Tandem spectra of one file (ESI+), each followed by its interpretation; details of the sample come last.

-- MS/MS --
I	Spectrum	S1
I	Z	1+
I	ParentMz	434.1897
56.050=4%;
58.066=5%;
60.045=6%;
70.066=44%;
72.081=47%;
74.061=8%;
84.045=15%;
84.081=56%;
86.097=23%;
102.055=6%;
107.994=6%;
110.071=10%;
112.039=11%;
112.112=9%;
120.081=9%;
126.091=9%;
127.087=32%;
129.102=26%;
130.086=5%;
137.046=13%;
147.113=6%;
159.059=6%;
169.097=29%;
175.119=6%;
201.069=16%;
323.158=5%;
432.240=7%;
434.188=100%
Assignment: C17H32N5O4S2+; most likely C17H31N5O4S2 as [M+H]+. No structure assigned. A better scan would help confirm this. Confidence 0.81. It comes off at 0.5 min.
Assigned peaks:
m/z 56.050 C3H6N+
m/z 58.066 C3H8N+
m/z 60.045 C2H6NO+
m/z 70.066 C4H8N+
m/z 72.081 C4H10N+
m/z 74.061 C3H8NO+
m/z 84.045 C4H6NO+
m/z 84.081 C5H10N+
m/z 86.097 C5H12N+
m/z 102.055 C4H8NO2+
m/z 107.994 C2H6NS2+
m/z 110.071 C5H8N3+
m/z 112.039 C5H6NO2+
m/z 112.112 C7H14N+
m/z 120.081 C8H10N+
m/z 126.091 C7H12NO+
m/z 127.087 C6H11N2O+
m/z 129.102 C6H13N2O+
m/z 130.086 C6H12NO2+
m/z 147.113 C6H15N2O2+
m/z 159.059 C6H11N2OS+
m/z 169.097 C8H13N2O2+
m/z 175.119 C6H15N4O2+
m/z 323.158 C12H27N4O2S2+ loss of C5H5NO2
m/z 434.188 C17H32N5O4S2+ (precursor)

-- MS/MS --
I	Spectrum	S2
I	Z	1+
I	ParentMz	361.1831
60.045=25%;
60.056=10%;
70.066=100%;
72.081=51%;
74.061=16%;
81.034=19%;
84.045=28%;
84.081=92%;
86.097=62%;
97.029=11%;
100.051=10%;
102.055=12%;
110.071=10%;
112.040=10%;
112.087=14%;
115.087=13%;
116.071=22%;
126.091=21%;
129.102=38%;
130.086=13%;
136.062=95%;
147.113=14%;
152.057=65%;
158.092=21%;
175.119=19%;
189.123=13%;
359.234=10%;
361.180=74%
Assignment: Fragments with one fitting formula: 158.092 C6H12N3O2+, 147.113 C6H15N2O2+, 116.071 C5H10NO2+, 115.087 C5H11N2O+, 112.040 C5H6NO2+, 102.055 C4H8NO2+, 97.029 C5H5O2+, 86.097 C5H12N+, 84.081 C5H10N+, 84.045 C4H6NO+, 81.034 C5H5O+, 74.061 C3H8NO+, 72.081 C4H10N+, 70.066 C4H8N+, 60.045 C2H6NO+. Often a marker: 86.097 (leucine or isoleucine immonium), 84.081 (lysine or pipecolate immonium), 84.045 (glutamate or glutamine fragment); isomers are possible. Formula candidates: C13H25N6O6+ (score 0.15, explains 100%). It comes off at 0.5 min.

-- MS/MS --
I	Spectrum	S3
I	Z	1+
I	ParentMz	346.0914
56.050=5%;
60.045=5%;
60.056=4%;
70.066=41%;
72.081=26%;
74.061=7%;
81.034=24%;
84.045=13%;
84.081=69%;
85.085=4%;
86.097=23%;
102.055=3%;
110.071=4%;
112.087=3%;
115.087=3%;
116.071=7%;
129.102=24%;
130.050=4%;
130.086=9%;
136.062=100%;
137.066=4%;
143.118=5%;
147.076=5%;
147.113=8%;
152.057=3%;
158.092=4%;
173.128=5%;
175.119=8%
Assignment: C11H17N5O6P+; most likely C11H16N5O6P as [M+H]+. No structure assigned. Class: Purine nucleotides. A better scan would help confirm this. Confidence 0.91. It comes off at 0.5 min.
Ranked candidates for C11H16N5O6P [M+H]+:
COP(=O)(O)OCC1OC(n2cnc3c(N)ncnc32)CC1O, p=0.12
COC1CC(n2cnc3c(N)ncnc32)OC1COP(=O)(O)O, p=0.12
not listed, p=0.76
Assigned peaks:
m/z 56.050 C3H6N+
m/z 60.045 C2H6NO+
m/z 70.066 C4H8N+
m/z 72.081 C4H10N+
m/z 74.061 C3H8NO+
m/z 81.034 C5H5O+
m/z 84.045 C4H6NO+
m/z 84.081 C5H10N+
m/z 86.097 C5H12N+
m/z 110.071 C5H8N3+
m/z 116.071 C5H10NO2+
m/z 129.102 C6H13N2O+
m/z 130.050 C5H8NO3+
m/z 130.086 C6H12NO2+
m/z 136.062 C5H6N5+
m/z 143.118 C7H15N2O+
m/z 147.076 C5H11N2O3+ loss of C6H6N3O3P
m/z 173.128 C8H17N2O2+ loss of C3N3O4P

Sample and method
Organism: Mus musculus
Acquired on: Q Exactive Plus
Material: large intestine tissue
Health: uninfected
Intestine segment position: A
Time: 10 days of treatment
Treatment: none (uninfected)
Title: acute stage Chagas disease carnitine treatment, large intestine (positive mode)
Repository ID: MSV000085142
